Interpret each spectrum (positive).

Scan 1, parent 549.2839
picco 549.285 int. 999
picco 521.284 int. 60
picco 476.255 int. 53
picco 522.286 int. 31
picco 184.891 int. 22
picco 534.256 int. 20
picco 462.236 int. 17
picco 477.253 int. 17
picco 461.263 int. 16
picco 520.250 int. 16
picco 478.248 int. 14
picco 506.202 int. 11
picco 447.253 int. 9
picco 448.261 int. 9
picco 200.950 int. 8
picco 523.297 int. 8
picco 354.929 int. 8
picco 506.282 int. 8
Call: Precursor loses HNCO to 506.282. Retention time: 8.4 min.

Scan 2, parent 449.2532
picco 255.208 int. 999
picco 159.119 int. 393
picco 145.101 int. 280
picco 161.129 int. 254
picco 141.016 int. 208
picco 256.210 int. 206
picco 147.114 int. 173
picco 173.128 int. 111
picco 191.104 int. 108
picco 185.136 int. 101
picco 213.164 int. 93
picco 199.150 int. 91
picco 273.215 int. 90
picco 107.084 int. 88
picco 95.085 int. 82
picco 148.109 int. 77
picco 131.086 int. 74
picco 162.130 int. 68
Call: Composition C25H37O7+; not identified further. A better scan would help confirm this. Some main peaks are unassigned, so the spectrum may be mixed. Retention time: 4.1 min.

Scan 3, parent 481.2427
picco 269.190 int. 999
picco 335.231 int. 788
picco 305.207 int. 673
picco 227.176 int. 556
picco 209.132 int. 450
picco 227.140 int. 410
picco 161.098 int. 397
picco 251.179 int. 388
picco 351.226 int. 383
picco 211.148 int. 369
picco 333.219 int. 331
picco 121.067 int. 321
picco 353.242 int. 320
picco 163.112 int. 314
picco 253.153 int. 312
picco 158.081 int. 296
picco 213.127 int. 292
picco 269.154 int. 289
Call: Tentative composition C25H37O9+. This ion alone may not settle the call. Some main peaks are unassigned, so the spectrum may be mixed. Retention time: 4.0 min.

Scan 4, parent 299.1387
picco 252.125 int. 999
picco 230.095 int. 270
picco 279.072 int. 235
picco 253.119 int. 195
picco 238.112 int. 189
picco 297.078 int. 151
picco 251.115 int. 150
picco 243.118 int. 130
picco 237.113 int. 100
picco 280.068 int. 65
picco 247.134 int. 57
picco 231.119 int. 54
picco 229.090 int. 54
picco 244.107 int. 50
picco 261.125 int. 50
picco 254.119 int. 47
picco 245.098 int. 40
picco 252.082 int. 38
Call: Formula candidates: C17H19N2O3+ (score 0.54, explains 47%). The first would be C17H18N2O3 as [M+H]+. Assuming C17H19N2O3+: main product ions: 254.119 C16H16NO2+, 251.115 C16H15N2O+. Retention time: 7.0 min.

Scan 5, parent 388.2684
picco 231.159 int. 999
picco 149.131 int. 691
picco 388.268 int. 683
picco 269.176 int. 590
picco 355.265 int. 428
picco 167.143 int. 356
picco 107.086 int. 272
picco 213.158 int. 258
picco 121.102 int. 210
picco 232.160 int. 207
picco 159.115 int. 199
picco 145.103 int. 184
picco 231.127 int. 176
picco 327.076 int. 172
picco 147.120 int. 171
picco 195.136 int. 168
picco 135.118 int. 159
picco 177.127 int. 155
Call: Low-mass fragments fit 121.102 C9H13+, 107.086 C8H11+. Retention time: 4.4 min.

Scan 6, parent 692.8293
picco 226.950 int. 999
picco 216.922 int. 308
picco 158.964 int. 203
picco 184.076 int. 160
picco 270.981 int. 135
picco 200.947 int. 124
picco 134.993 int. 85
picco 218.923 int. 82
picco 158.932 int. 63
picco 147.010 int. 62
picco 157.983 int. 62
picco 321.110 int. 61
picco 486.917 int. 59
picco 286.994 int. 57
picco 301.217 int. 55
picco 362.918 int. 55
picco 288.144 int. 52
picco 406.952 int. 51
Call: Reads as inorganic or metal-containing ion. Retention time: 11.3 min.

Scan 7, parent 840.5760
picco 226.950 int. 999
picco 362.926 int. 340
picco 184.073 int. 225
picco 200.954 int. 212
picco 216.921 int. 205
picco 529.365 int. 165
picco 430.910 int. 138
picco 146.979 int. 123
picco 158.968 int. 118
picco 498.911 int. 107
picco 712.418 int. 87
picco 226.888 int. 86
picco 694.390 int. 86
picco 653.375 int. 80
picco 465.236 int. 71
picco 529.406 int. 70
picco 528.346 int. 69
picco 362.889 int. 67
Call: Tentative composition C46H83NO10P+. A better scan would help confirm this. Some main peaks are unassigned, so the spectrum may be mixed. Retention time: 9.3 min.

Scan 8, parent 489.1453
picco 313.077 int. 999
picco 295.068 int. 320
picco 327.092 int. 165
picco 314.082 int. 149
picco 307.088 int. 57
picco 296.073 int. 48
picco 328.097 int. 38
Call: Precursor loses C6H10O5 to 327.092. Formula candidates: C18H25N4O12+ (score 0.09, explains 93%). Retention time: 4.0 min.

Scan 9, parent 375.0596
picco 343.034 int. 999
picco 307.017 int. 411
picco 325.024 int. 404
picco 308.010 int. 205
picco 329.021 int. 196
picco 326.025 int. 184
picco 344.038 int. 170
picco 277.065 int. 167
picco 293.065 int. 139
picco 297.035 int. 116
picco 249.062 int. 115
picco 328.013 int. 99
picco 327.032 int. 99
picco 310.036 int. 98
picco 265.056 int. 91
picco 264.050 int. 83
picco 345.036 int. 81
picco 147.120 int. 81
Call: Precursor loses CH4O to 343.034. Formula candidates: C12H15N4O8S+ (score 0.11, explains 74%). Retention time: 5.1 min.

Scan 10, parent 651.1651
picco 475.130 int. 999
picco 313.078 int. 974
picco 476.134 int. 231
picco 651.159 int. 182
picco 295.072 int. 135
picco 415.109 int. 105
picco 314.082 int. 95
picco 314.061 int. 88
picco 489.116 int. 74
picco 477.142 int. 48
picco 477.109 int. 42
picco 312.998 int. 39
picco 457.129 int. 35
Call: Formula candidates: C28H31N2O16+ (score 0.26, explains 93%). Retention time: 4.0 min.

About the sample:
Source given for the study: animalia
MS platform: maXis
Preparation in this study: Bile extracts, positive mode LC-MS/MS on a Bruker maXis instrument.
Method: positive mode LC-MS/MS, maXis
Material: bile
Title: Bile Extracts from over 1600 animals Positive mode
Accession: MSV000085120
